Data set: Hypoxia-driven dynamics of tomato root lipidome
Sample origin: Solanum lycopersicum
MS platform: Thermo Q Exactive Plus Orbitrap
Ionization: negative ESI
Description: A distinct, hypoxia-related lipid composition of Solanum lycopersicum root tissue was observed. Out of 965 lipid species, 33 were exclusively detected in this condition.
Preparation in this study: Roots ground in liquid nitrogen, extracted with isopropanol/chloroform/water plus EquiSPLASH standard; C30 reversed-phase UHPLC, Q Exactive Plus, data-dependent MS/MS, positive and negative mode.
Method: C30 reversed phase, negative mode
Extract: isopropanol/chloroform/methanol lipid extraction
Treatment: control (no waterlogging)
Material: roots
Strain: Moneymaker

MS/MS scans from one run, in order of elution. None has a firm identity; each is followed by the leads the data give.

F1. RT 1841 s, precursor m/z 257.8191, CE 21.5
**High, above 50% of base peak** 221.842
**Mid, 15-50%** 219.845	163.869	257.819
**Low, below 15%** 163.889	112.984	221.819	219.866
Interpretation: Likely inorganic or metal-containing ion. (p = 0.80)

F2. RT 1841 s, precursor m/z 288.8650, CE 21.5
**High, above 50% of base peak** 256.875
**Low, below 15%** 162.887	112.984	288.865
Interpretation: Likely inorganic or metal-containing ion. This scan alone may not settle the call. (p = 0.78)

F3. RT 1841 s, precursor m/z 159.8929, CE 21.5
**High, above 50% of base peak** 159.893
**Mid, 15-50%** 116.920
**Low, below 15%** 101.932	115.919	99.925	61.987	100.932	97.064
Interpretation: Likely inorganic or metal-containing ion. (p = 0.80)

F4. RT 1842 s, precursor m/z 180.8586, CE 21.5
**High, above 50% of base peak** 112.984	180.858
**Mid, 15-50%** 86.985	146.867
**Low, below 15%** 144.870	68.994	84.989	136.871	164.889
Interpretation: Likely inorganic or metal-containing ion. (p = 0.80) The spectrum may be mixed.

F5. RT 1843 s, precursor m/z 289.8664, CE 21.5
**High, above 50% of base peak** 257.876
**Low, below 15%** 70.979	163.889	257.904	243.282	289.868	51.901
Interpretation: Likely inorganic or metal-containing ion. (p = 0.80)

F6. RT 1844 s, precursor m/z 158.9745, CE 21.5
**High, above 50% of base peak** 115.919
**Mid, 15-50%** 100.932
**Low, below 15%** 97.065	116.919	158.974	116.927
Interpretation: Likely inorganic or metal-containing ion. (p = 0.80)

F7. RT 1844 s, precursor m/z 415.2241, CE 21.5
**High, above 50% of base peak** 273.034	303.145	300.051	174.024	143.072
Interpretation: Ion formula probably C23H31N2O5-. Some main peaks are unassigned, so the spectrum may be mixed.

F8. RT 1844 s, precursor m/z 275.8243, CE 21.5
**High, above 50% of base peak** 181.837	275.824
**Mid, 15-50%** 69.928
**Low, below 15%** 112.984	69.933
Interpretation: Likely inorganic or metal-containing ion. This scan alone may not settle the call. (p = 0.78)
